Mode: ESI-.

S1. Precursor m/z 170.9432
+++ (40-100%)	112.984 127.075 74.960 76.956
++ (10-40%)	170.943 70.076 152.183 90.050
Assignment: Reads as inorganic or metal-containing ion. The spectrum may be mixed. Elutes at 1861 s. Energy setting: 21.5.

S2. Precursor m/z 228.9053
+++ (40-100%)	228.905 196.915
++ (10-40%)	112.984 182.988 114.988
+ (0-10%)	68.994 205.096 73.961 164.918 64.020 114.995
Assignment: Reads as inorganic or metal-containing ion. Elutes at 1860 s. Energy setting: 21.5.

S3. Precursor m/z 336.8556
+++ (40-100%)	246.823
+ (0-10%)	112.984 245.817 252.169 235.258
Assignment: Reads as inorganic or metal-containing ion. A better scan would help confirm this. Elutes at 1859 s. Energy setting: 21.5.

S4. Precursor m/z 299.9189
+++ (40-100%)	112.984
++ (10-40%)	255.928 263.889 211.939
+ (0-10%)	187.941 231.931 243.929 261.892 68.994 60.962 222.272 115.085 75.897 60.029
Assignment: Reads as inorganic or metal-containing ion. Elutes at 1860 s. Energy setting: 21.5.

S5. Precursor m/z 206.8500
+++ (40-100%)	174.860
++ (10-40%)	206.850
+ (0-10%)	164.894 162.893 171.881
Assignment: Reads as inorganic or metal-containing ion. Elutes at 1859 s. Energy setting: 21.5.

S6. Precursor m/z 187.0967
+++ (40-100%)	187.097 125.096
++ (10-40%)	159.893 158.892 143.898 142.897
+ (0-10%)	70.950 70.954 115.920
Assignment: Reads as inorganic or metal-containing ion. A better scan would help confirm this. Elutes at 1860 s. Energy setting: 21.5.

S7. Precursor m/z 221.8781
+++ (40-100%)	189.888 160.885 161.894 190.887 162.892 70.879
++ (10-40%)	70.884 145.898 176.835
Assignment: Reads as inorganic or metal-containing ion. Elutes at 1861 s. Energy setting: 21.5.

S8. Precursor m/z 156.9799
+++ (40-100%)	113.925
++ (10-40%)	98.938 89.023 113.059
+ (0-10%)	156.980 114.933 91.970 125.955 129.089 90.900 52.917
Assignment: Reads as inorganic or metal-containing ion. Elutes at 1860 s. Energy setting: 21.5.

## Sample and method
Organism or sample type: Solanum lycopersicum
Acquired on: Thermo Q Exactive Plus Orbitrap
Preparation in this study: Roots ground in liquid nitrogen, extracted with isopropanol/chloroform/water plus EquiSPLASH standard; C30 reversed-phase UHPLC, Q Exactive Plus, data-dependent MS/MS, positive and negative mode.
Sample: method: C30 reversed phase, negative mode; strain: Moneymaker; material: roots; treatment: control (no waterlogging); extract: isopropanol/chloroform/methanol lipid extraction
Dataset: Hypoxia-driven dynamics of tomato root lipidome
